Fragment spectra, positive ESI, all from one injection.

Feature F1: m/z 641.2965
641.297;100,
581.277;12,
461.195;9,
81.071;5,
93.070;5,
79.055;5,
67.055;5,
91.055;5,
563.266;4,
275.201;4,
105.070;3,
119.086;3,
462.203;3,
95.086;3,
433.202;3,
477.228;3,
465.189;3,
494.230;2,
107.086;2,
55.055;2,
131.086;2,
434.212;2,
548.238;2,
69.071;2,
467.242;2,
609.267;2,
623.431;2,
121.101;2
C36H41N4O7+; most likely C36H40N4O7 as [M+H]+. No structure assigned. Collision energy 27.5.
Peaks: m/z 641.297 C36H41N4O7+ precursor | m/z 581.277 C34H37N4O5+ | m/z 563.266 C34H35N4O4+ | m/z 548.238 C30H34N3O7+ | m/z 494.230 C27H32N3O6+ | m/z 467.242 C28H35O6+ | m/z 465.189 C25H27N3O6+• | m/z 462.203 C26H28N3O5+ | m/z 461.195 C28H29O6+ | m/z 434.212 C30H28NO2+ | m/z 275.201 C18H27O2+ | m/z 131.086 C10H11+ | m/z 121.101 C9H13+ | m/z 119.086 C9H11+ | m/z 107.086 C8H11+ | m/z 105.070 C8H9+ | m/z 95.086 C7H11+ | m/z 93.070 C7H9+ | m/z 91.055 C7H7+ | m/z 81.071 C6H9+ | m/z 79.055 C6H7+ | m/z 69.071 C5H9+ | m/z 67.055 C5H7+ | m/z 55.055 C4H7+
Possible structures for C36H40N4O7 [M+H]+ (probability): CC(=O)OC(C)C1=C(C)c2cc3[nH]c(cc4[nH]c(cc5nc(cc1n2)C(C)=C5CCC(=O)O)c(CCC(=O)O)c4C)c(C)c3C(C)O, p=9% | CCC1c2cc3[nH]c4c(c3C)C(=O)C(O)(C(=O)OC)c4c3nc(cc4[nH]c(cc(n2)C1C)c(C(C)=O)c4C)C(C)C3CCC(=O)OC, p=5% | CC(=O)OC(C)c1c(C)c2cc3nc(cc4nc(cc5[nH]c(cc1[nH]2)c(C)c5C(C)O)C(C)=C4CCC(=O)O)C(CCC(=O)O)=C3C (in silico), p=5% | CC(O)=C1C2=NC(=Cc3[nH]c(c(CCC(=O)O)c3C)C=C3N=C(C=C4N=C1C(C(C)O)=C4C)C(C)=C3CCC(=O)O)C(C(C)O)=C2C, p=4% | other, p=77%

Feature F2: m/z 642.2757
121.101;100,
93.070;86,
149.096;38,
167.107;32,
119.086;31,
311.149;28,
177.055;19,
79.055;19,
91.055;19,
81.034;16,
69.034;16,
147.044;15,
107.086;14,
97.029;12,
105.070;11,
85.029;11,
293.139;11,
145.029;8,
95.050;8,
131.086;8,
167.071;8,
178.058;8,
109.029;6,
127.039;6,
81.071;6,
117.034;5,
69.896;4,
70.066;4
Best ion formula, uncertain: C30H44NO14+. Collision energy 27.5.
Peaks: m/z 311.149 C16H23O6+ | m/z 293.139 C16H21O5+ | m/z 177.055 C10H9O3+ | m/z 167.107 C10H15O2+ | m/z 167.071 C9H11O3+ | m/z 149.096 C10H13O+ | m/z 147.044 C9H7O2+ | m/z 145.029 C9H5O2+ | m/z 131.086 C10H11+ | m/z 127.039 C6H7O3+ | m/z 121.101 C9H13+ | m/z 119.086 C9H11+ | m/z 117.034 C8H5O+ | m/z 109.029 C6H5O2+ | m/z 107.086 C8H11+ | m/z 105.070 C8H9+ | m/z 97.029 C5H5O2+ | m/z 95.050 C6H7O+ | m/z 93.070 C7H9+ | m/z 91.055 C7H7+ | m/z 85.029 C4H5O2+ | m/z 81.071 C6H9+ | m/z 81.034 C5H5O+ | m/z 79.055 C6H7+ | m/z 70.066 C4H8N+ | m/z 69.034 C4H5O+

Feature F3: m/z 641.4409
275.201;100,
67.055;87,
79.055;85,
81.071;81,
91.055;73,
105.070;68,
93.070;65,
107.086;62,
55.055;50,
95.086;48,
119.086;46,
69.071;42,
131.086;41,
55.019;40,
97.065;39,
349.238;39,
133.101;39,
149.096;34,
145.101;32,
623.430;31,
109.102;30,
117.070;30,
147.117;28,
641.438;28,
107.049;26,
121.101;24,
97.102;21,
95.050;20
C39H61O7+; most likely C39H60O7 as [M+H]+. No structure assigned. Collision energy 27.5.
Peaks: m/z 641.438 C39H61O7+ precursor | m/z 623.430 C39H59O6+ | m/z 349.238 C21H33O4+ | m/z 275.201 C18H27O2+ | m/z 149.096 C10H13O+ | m/z 147.117 C11H15+ | m/z 145.101 C11H13+ | m/z 133.101 C10H13+ | m/z 131.086 C10H11+ | m/z 121.101 C9H13+ | m/z 119.086 C9H11+ | m/z 117.070 C9H9+ | m/z 109.102 C8H13+ | m/z 107.086 C8H11+ | m/z 107.049 C7H7O+ | m/z 105.070 C8H9+ | m/z 97.102 C7H13+ | m/z 97.065 C6H9O+ | m/z 95.086 C7H11+ | m/z 95.050 C6H7O+ | m/z 93.070 C7H9+ | m/z 91.055 C7H7+ | m/z 81.071 C6H9+ | m/z 79.055 C6H7+ | m/z 69.071 C5H9+ | m/z 67.055 C5H7+ | m/z 55.055 C4H7+ | m/z 55.019 C3H3O+
Possible structures for C39H60O7 [M+H]+ (probability): CCC=CCC1C(=O)C=CC1CCCCCCCC(=O)OCC(CO)OC(=O)CCCCCCCC1C=CC(=O)C1CC=CCC (in silico), p=13% | CCC=CCC1C(=O)C=CC1CCCCCCCC(=O)OCC(O)COC(=O)CCCCCCCC1C=CC(=O)C1CC=CCC (in silico), p=4% | other, p=83%

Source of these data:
Study organism: Albizia julibrissin
Mass spectrometer: Q Exactive
Title: Reference metabolome of Albizia julibrissin, several tissues, redundant spectra removed
